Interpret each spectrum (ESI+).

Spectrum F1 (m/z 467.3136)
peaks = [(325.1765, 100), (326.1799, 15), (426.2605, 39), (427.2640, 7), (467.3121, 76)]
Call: Best ion formula, uncertain: C28H44NaO4+. Confidence 0.64. tR 430 s.
Peak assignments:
- 325.1765 C19H26NaO3+
- 467.3121 C28H44NaO4+ precursor

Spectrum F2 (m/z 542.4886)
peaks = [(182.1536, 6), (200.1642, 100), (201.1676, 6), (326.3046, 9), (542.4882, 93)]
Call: Best ion formula, uncertain: C31H64N3O4+. Confidence 0.58. tR 420 s.
Peak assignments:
- 182.1536 C11H20NO+
- 200.1642 C11H22NO2+
- 326.3046 C20H40NO2+
- 542.4882 C31H64N3O4+ precursor

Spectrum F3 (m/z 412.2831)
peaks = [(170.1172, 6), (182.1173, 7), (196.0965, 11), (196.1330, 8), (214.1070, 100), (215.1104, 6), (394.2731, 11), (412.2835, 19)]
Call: Ion formula C26H38NO3+; adduct and structure open. Some main peaks are unassigned, so the spectrum may be mixed. tR 428 s.

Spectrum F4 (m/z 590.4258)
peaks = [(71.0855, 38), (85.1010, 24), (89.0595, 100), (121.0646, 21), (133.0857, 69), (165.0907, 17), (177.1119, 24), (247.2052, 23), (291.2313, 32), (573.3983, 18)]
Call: [M+NH4]+ of C31H56O9; a weak lead is CCCCCCCCCc1ccc(OCCOCCOCCOCCOCCOCCOCCOCCO)cc1 or something close to it. Likely class: Phenol ethers. Confidence 0.52. tR 424 s.
Peak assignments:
- 71.0855 C5H11+
- 85.1010 C6H13+
- 121.0646 C8H9O+
- 165.0907 C10H13O2+
- 247.2052 C17H27O+
- 291.2313 C19H31O2+
- 573.3983 C31H57O9+
Ranked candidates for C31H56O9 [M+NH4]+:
- CCCCCCCCCc1ccc(OCCOCCOCCOCCOCCOCCOCCOCCO)cc1: 0.30
- CCCCCCC(C)(C)c1ccc(OCCOCCOCCOCCOCCOCCOCCOCCO)cc1: 0.20
- none of these: 0.50

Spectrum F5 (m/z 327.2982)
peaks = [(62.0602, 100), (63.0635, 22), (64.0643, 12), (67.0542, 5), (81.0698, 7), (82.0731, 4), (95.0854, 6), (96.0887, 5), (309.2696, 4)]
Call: By mass alone: 95.0854 C7H11+, 81.0698 C6H9+, 67.0542 C5H7+, 62.0602 C2H8NO+. No formula scored well. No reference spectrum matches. tR 431 s.

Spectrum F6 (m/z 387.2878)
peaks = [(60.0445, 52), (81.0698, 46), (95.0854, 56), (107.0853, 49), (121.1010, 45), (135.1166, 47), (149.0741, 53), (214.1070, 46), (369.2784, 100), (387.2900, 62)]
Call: C25H39O3+; most likely C25H38O3 as [M+H]+. No structure assigned. Confidence 0.84. tR 437 s.
Peak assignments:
- 81.0698 C6H9+
- 95.0854 C7H11+
- 107.0853 C8H11+
- 135.1166 C10H15+
- 369.2784 C25H37O2+
- 387.2900 C25H39O3+ precursor
Ranked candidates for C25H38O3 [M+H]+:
- C=C1CCC2C(=C)C(O)CC3C(C(C)CCC=C(C)C(=O)O)CCC3(C)CC12: 0.05
- CC(=CCCC(C)C1CCC2(C)CC3=C(CO)CCC3C(C)=CCC12)C(=O)O: 0.03
- CC1=CCC2(C)CCC(C(C)CCC=C(C)C(=O)O)C2=CCC2(C)OC2CC1: 0.03
- none of these: 0.89

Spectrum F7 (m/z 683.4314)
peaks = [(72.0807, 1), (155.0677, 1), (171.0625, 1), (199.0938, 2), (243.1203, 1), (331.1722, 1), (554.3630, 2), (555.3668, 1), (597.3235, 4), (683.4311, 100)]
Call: [M+Na]+ of C35H64O11; a weak lead is CCCCCCCCCc1ccc(OCCOCCOCCOCCOCCOCCOCCOCCOCCOCCO)cc1 or something close to it. This ion alone may not settle the call. Confidence 0.51. tR 421 s.
Peak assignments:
- 155.0677 C6H12NaO3+
- 171.0625 C6H12NaO4+
- 199.0938 C8H16NaO4+
- 243.1203 C10H20NaO5+
- 331.1722 C14H28NaO7+
- 597.3235 C29H50NaO11+
- 683.4311 C35H64NaO11+ precursor

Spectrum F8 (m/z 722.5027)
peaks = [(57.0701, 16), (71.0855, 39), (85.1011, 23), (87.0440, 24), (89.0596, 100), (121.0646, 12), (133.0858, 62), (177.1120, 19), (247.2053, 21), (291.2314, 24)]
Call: [M+NH4]+ of C37H68O12; a weak lead is CCCCCCCCCc1ccc(OCCOCCOCCOCCOCCOCCOCCOCCOCCOCCOCCO)cc1 or something close to it. Confidence 0.53. tR 420 s.
Peak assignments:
- 57.0701 C4H9+
- 71.0855 C5H11+
- 85.1011 C6H13+
- 87.0440 C4H7O2+
- 89.0596 C4H9O2+
- 121.0646 C8H9O+
- 133.0858 C6H13O3+
- 177.1120 C8H17O4+
- 247.2053 C17H27O+
- 291.2314 C19H31O2+
Ranked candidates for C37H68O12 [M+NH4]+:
- CCCCCCCCCc1ccc(OCCOCCOCCOCCOCCOCCOCCOCCOCCOCCOCCO)cc1: 0.37
- CCCCCCC(C)(C)c1ccc(OCCOCCOCCOCCOCCOCCOCCOCCOCCOCCOCCO)cc1: 0.11
- CCC(C)CCC(CC)c1ccc(OCCOCCOCCOCCOCCOCCOCCOCCOCCOCCOCCO)cc1: 0.06
- none of these: 0.46

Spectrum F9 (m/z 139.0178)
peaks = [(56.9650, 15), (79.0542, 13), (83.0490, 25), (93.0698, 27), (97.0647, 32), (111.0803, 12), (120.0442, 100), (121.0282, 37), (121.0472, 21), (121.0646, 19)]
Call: Probably not a sample metabolite as such: calcium adduct ion, CaC4H7N2O+. A better scan would help confirm this. Confidence 0.77. tR 412 s.

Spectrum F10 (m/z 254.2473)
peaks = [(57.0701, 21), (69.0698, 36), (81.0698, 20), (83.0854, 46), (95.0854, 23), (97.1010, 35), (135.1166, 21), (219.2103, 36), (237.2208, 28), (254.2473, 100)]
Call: C16H32NO+; most likely C16H31NO as [M+H]+. No structure assigned. Confidence 0.75. tR 433 s.
Peak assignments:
- 57.0701 C4H9+
- 69.0698 C5H9+
- 81.0698 C6H9+
- 83.0854 C6H11+
- 95.0854 C7H11+
- 97.1010 C7H13+
- 135.1166 C10H15+
- 219.2103 C16H27+
- 237.2208 C16H29O+
- 254.2473 C16H32NO+ precursor

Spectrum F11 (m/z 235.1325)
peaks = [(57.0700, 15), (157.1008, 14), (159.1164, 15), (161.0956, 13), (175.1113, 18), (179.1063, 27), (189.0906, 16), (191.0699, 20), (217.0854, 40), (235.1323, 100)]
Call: C14H19O3+; most likely C14H18O3 as [M+H]+. No structure assigned. Likely class: Pyrans. Confidence 0.87. tR 434 s.
Peak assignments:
- 57.0700 C4H9+
- 157.1008 C12H13+
- 159.1164 C12H15+
- 161.0956 C11H13O+
- 175.1113 C12H15O+
- 179.1063 C11H15O2+
- 189.0906 C12H13O2+
- 191.0699 C11H11O3+
- 235.1323 C14H19O3+ precursor
Ranked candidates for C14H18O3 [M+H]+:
- Phomenin B, CC=C(C)C=C(C)c1cc(OC)c(C)c(=O)o1: 0.28
- CC=C(C)C=C(C)c1oc(=O)cc(OC)c1C: 0.14
- CCC=C(C)C=Cc1cc(OC)c(C)c(=O)o1: 0.04
- none of these: 0.54

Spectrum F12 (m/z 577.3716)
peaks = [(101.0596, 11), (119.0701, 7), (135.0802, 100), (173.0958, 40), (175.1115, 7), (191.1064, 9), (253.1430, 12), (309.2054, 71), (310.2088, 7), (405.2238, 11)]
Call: C33H53O8+; most likely C33H52O8 as [M+H]+. No structure assigned. Confidence 0.79. tR 427 s.
Peak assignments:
- 101.0596 C5H9O2+
- 119.0701 C5H11O3+
- 135.0802 C9H11O+
- 173.0958 C12H13O+
- 175.1115 C12H15O+
- 191.1064 C12H15O2+
- 253.1430 C14H21O4+
- 309.2054 C18H29O4+
Ranked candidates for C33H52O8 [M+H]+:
- CCCCOCCOCC(O)COc1ccc(C(C)(C)c2ccc(OCC(O)COCCOCCCC)cc2)cc1 (in silico): 0.17
- none of these: 0.83

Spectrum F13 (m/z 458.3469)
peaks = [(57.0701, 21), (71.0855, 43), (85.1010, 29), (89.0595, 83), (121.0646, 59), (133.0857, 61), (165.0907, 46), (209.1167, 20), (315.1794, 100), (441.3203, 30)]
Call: [M+NH4]+ of C25H44O6; a weak lead is CCCCCCCCCc1ccc(OCCOCCOCCOCCOCCO)cc1 or something close to it. Confidence 0.51. tR 426 s.
Peak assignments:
- 57.0701 C4H9+
- 71.0855 C5H11+
- 85.1010 C6H13+
- 121.0646 C8H9O+
- 165.0907 C10H13O2+
- 209.1167 C12H17O3+
- 315.1794 C16H27O6+
- 441.3203 C25H45O6+
Ranked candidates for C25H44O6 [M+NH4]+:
- CCCCCCC(C)(C)c1ccc(OCCOCCOCCOCCOCCO)cc1: 0.28
- CCCCCCCCCc1ccc(OCCOCCOCCOCCOCCO)cc1: 0.14
- none of these: 0.58

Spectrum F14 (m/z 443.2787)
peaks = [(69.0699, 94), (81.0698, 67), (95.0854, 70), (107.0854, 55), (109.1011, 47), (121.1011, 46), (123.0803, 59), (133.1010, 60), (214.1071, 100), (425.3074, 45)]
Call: Ion formula C27H39O5+; adduct and structure open. Confidence 0.94. tR 421 s.
Peak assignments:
- 69.0699 C5H9+
- 81.0698 C6H9+
- 95.0854 C7H11+
- 107.0854 C8H11+
- 109.1011 C8H13+
- 123.0803 C8H11O+
- 133.1010 C10H13+

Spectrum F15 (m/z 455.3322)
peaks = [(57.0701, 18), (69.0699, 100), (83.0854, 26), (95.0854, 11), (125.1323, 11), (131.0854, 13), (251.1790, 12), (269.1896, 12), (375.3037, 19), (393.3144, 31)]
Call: By mass alone: 131.0854 C10H11+, 125.1323 C9H17+, 95.0854 C7H11+, 83.0854 C6H11+, 69.0699 C5H9+, 57.0701 C4H9+. No formula scored well. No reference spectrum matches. tR 439 s.

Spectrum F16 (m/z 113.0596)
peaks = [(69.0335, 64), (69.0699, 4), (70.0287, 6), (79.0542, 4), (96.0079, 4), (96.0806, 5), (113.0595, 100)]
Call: Tentatively (Hydroxyethyl)methacrylate, C=C(C)C(=O)OCCO (C6H10O3, [M+H-H2O]+). Confidence 0.67. tR 422 s.
Peak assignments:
- 69.0335 C4H5O+
- 69.0699 C5H9+
- 113.0595 C6H9O2+ precursor
Ranked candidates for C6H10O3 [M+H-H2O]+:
- (Hydroxyethyl)methacrylate, C=C(C)C(=O)OCCO: 0.67
- none of these: 0.33

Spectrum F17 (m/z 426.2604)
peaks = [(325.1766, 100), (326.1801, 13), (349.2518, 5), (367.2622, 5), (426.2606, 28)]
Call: Formula candidates: C19H41NO7P+, score 0.76. Top candidate: [M+H]+ of C19H40NO7P. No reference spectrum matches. tR 431 s.

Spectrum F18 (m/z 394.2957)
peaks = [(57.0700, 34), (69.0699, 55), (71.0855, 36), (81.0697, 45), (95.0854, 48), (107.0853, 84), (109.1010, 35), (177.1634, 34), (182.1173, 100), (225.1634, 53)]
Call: Best ion formula, uncertain: C23H40NO4+. A better scan would help confirm this. Confidence 0.86. tR 434 s.
Peak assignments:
- 57.0700 C4H9+
- 69.0699 C5H9+
- 71.0855 C5H11+
- 81.0697 C6H9+
- 95.0854 C7H11+
- 107.0853 C8H11+
- 109.1010 C8H13+
- 177.1634 C13H21+
- 182.1173 C10H16NO2+

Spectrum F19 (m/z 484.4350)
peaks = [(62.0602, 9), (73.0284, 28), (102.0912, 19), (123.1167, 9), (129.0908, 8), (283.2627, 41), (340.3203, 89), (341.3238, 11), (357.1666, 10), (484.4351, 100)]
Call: Best ion formula, uncertain: C29H58NO4+. Confidence 0.88. tR 440 s.
Peak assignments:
- 62.0602 C2H8NO+
- 73.0284 C3H5O2+
- 102.0912 C5H12NO+
- 123.1167 C9H15+
- 129.0908 C7H13O2+
- 283.2627 C18H35O2+
- 340.3203 C21H42NO2+
- 484.4351 C29H58NO4+ precursor

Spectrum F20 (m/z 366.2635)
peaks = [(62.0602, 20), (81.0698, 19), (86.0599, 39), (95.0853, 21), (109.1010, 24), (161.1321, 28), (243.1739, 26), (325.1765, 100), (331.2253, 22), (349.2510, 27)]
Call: Best ion formula, uncertain: C21H36NO4+. This ion alone may not settle the call. Confidence 0.86. tR 433 s.
Peak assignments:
- 81.0698 C6H9+
- 95.0853 C7H11+
- 109.1010 C8H13+
- 161.1321 C12H17+
- 331.2253 C21H31O3+

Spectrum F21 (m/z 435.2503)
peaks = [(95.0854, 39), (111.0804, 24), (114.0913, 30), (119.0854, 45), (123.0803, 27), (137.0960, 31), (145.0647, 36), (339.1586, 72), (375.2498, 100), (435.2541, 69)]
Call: Ion formula C28H35O4+; adduct and structure open. Confidence 0.97. tR 418 s.
Peak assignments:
- 95.0854 C7H11+
- 111.0804 C7H11O+
- 119.0854 C9H11+
- 123.0803 C8H11O+
- 137.0960 C9H13O+
- 145.0647 C10H9O+
- 339.1586 C21H23O4+
- 435.2541 C28H35O4+ precursor

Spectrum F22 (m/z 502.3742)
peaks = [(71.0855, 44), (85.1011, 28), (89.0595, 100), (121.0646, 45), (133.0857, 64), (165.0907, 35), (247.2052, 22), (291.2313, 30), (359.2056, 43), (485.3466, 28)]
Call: [M+NH4]+ of C27H48O7; a weak lead is CCCCCCCCCc1ccc(OCCOCCOCCOCCOCCOCCO)cc1 or something close to it. Confidence 0.51. tR 425 s.
Peak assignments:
- 71.0855 C5H11+
- 85.1011 C6H13+
- 121.0646 C8H9O+
- 165.0907 C10H13O2+
- 247.2052 C17H27O+
- 359.2056 C18H31O7+
- 485.3466 C27H49O7+
Ranked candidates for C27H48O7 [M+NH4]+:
- CCCCCCC(C)(C)c1ccc(OCCOCCOCCOCCOCCOCCO)cc1: 0.21
- CCCCCCCCCc1ccc(OCCOCCOCCOCCOCCOCCO)cc1: 0.14
- none of these: 0.65

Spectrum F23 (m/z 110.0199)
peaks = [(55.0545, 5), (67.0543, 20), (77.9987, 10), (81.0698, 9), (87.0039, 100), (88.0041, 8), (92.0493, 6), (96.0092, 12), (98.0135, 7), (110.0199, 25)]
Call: Probably not a sample metabolite as such: magnesium adduct ion, MgC2H4N3O+. A better scan would help confirm this. Confidence 0.89. tR 441 s.

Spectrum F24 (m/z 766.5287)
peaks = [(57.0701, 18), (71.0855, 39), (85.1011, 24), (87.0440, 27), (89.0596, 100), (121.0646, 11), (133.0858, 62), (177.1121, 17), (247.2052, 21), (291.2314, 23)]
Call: [M+NH4]+ of C39H72O13; a weak lead is CCCCCCCCCc1ccc(OCCOCCOCCOCCOCCOCCOCCOCCOCCOCCOCCOCCO)cc1 or something close to it. Confidence 0.52. tR 419 s.
Peak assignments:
- 57.0701 C4H9+
- 71.0855 C5H11+
- 85.1011 C6H13+
- 87.0440 C4H7O2+
- 89.0596 C4H9O2+
- 121.0646 C8H9O+
- 133.0858 C6H13O3+
- 177.1121 C8H17O4+
- 247.2052 C17H27O+
- 291.2314 C19H31O2+
Ranked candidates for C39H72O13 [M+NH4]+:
- CCCCCCCCCc1ccc(OCCOCCOCCOCCOCCOCCOCCOCCOCCOCCOCCOCCO)cc1: 0.33
- CCCCCCC(C)(C)c1ccc(OCCOCCOCCOCCOCCOCCOCCOCCOCCOCCOCCOCCO)cc1: 0.04
- none of these: 0.63

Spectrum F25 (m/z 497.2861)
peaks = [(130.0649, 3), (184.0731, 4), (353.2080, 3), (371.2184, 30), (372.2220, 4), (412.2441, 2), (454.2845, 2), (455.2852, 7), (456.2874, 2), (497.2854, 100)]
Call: C28H42NaO6+; most likely C28H42O6 as [M+Na]+. No structure assigned. A better scan would help confirm this. Confidence 0.90. tR 434 s.
Peak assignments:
- 184.0731 C9H12O4+•
- 353.2080 C21H30NaO3+
- 371.2184 C21H32NaO4+
- 497.2854 C28H42NaO6+ precursor

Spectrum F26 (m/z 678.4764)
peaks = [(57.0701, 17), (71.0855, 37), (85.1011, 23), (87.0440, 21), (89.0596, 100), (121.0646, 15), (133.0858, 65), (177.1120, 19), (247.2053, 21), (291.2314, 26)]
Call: [M+NH4]+ of C35H64O11; a weak lead is CCCCCCCCCc1ccc(OCCOCCOCCOCCOCCOCCOCCOCCOCCOCCO)cc1 or something close to it. Confidence 0.52. tR 423 s.
Peak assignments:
- 57.0701 C4H9+
- 71.0855 C5H11+
- 85.1011 C6H13+
- 87.0440 C4H7O2+
- 89.0596 C4H9O2+
- 121.0646 C8H9O+
- 133.0858 C6H13O3+
- 177.1120 C8H17O4+
- 247.2053 C17H27O+
- 291.2314 C19H31O2+
Ranked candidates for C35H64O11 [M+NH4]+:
- CCCCCCCCCc1ccc(OCCOCCOCCOCCOCCOCCOCCOCCOCCOCCO)cc1: 0.18
- CCCCCCC(C)(C)c1ccc(OCCOCCOCCOCCOCCOCCOCCOCCOCCOCCO)cc1: 0.14
- CC(C)CC(C)CC(C)c1ccc(OCCOCCOCCOCCOCCOCCOCCOCCOCCOCCO)cc1: 0.06
- none of these: 0.62

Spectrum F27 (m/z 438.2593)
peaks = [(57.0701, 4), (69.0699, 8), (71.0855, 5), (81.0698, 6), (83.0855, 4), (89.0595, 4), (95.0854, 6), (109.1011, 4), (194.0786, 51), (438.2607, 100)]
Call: By mass alone: 109.1011 C8H13+, 95.0854 C7H11+, 89.0595 C4H9O2+, 83.0855 C6H11+, 81.0698 C6H9+, 71.0855 C5H11+, 69.0699 C5H9+, 57.0701 C4H9+. Formula candidates: C20H41NO7P+, score 0.08. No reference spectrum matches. tR 435 s.

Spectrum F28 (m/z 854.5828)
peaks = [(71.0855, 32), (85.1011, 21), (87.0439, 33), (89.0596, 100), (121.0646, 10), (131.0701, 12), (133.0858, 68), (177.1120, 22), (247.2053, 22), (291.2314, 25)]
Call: [M+NH4]+ of C43H80O15; a weak lead is CCCCCCCCCc1ccc(OCCOCCOCCOCCOCCOCCOCCOCCOCCOCCOCCOCCOCCOCCO)cc1 or something close to it. Confidence 0.52. tR 419 s.
Peak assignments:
- 71.0855 C5H11+
- 85.1011 C6H13+
- 87.0439 C4H7O2+
- 89.0596 C4H9O2+
- 121.0646 C8H9O+
- 131.0701 C6H11O3+
- 133.0858 C6H13O3+
- 177.1120 C8H17O4+
- 247.2053 C17H27O+
- 291.2314 C19H31O2+
Ranked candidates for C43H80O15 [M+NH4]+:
- CCCCCCCCCc1ccc(OCCOCCOCCOCCOCCOCCOCCOCCOCCOCCOCCOCCOCCOCCO)cc1: 0.33
- CCC(C)CCC(CC)c1ccc(OCCOCCOCCOCCOCCOCCOCCOCCOCCOCCOCCOCCOCCOCCO)cc1: 0.06
- CCCCCCC(C)(C)c1ccc(OCCOCCOCCOCCOCCOCCOCCOCCOCCOCCOCCOCCOCCOCCO)cc1: 0.04
- none of these: 0.57

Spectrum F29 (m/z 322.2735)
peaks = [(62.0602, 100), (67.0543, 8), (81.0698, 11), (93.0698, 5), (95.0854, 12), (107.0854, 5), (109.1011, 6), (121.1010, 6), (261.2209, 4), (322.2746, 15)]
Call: A weak lead: NAE 18:3, C20H35NO2, [M+H]+. Confidence 0.97. tR 414 s.
Peak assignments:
- 62.0602 C2H8NO+
- 67.0543 C5H7+
- 81.0698 C6H9+
- 93.0698 C7H9+
- 95.0854 C7H11+
- 107.0854 C8H11+
- 109.1011 C8H13+
- 261.2209 C18H29O+
- 322.2746 C20H36NO2+ precursor

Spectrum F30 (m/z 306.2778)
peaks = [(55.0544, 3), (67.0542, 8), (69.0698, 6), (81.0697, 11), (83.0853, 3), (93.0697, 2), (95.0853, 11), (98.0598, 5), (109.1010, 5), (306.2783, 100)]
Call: Best ion formula, uncertain: C20H36NO+. Confidence 0.80. tR 428 s.
Peak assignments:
- 55.0544 C4H7+
- 67.0542 C5H7+
- 69.0698 C5H9+
- 81.0697 C6H9+
- 83.0853 C6H11+
- 93.0697 C7H9+
- 95.0853 C7H11+
- 98.0598 C5H8NO+
- 109.1010 C8H13+
- 306.2783 C20H36NO+ precursor

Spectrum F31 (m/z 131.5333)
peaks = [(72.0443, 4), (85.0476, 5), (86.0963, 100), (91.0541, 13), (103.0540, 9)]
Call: No formula scored well. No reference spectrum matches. tR 430 s.

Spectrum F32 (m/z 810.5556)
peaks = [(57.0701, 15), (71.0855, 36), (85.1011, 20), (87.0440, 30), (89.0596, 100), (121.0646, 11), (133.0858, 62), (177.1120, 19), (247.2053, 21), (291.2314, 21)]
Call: [M+NH4]+ of C41H76O14; a weak lead is CCCCCCCCCc1ccc(OCCOCCOCCOCCOCCOCCOCCOCCOCCOCCOCCOCCOCCO)cc1 or something close to it. Confidence 0.52. tR 419 s.
Peak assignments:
- 57.0701 C4H9+
- 71.0855 C5H11+
- 85.1011 C6H13+
- 87.0440 C4H7O2+
- 89.0596 C4H9O2+
- 121.0646 C8H9O+
- 133.0858 C6H13O3+
- 177.1120 C8H17O4+
- 247.2053 C17H27O+
- 291.2314 C19H31O2+
Ranked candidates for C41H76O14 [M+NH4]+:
- CCCCCCCCCc1ccc(OCCOCCOCCOCCOCCOCCOCCOCCOCCOCCOCCOCCOCCO)cc1: 0.23
- CCCCCCC(C)(C)c1ccc(OCCOCCOCCOCCOCCOCCOCCOCCOCCOCCOCCOCCOCCO)cc1: 0.05
- CCC(C)CCC(CC)c1ccc(OCCOCCOCCOCCOCCOCCOCCOCCOCCOCCOCCOCCOCCO)cc1: 0.05
- CCCCCC(C)(CC)c1ccc(OCCOCCOCCOCCOCCOCCOCCOCCOCCOCCOCCOCCOCCO)cc1: 0.03
- none of these: 0.64

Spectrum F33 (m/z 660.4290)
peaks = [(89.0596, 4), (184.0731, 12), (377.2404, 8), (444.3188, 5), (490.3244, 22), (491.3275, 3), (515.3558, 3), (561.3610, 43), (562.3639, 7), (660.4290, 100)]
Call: [M+Na]+ of C33H59N5O7; a weak lead is Isariin, CCCCCCCCCC1CC(=O)NCC(=O)NC(C(C)C)C(=O)NC(CC(C)C)C(=O)NC(C)C(=O)NC(C(C)C)C(=O)O1 or something close to it. Confidence 0.52. tR 419 s.
Peak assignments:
- 184.0731 C10H11NNaO+
- 515.3558 C27H48N4NaO4+
- 561.3610 C28H50N4NaO6+
- 660.4290 C33H59N5NaO7+ precursor
Ranked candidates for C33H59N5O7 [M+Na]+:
- Isariin, CCCCCCCCCC1CC(=O)NCC(=O)NC(C(C)C)C(=O)NC(CC(C)C)C(=O)NC(C)C(=O)NC(C(C)C)C(=O)O1: 0.16
- CCCCCCCC(C)C1CC(=O)NCC(=O)NC(C(C)C)C(=O)NC(CC(C)C)C(=O)NC(C)C(=O)NC(C(C)C)C(=O)O1 (in silico): 0.05
- CCCCCCCCCC1CC(=O)NCC(=O)NC(C(C)C)C(=O)NC(C(C)CC)C(=O)NC(C)C(=O)NC(C(C)C)C(=O)O1: 0.03
- none of these: 0.76

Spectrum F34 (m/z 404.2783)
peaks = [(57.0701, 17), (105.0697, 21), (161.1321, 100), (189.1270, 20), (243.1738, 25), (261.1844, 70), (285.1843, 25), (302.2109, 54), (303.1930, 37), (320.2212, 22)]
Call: Best ion formula, uncertain: C24H38NO4+. This ion alone may not settle the call. Confidence 0.62. tR 432 s.
Peak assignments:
- 57.0701 C4H9+
- 105.0697 C8H9+
- 161.1321 C12H17+
- 189.1270 C13H17O+
- 243.1738 C17H23O+
- 261.1844 C17H25O2+
- 285.1843 C19H25O2+
- 302.2109 C19H28NO2+
- 320.2212 C19H30NO3+

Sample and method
Sample origin: Alternaria
Acquired on: Q Exactive
Study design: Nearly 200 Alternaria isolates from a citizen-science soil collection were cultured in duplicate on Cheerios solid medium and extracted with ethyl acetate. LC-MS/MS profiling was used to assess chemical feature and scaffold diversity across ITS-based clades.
Extract: ethyl acetate
Time: 3 weeks
Material: fungal culture extract
Method: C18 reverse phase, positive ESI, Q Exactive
Study: Chemical and Genetic Fungal Diversity
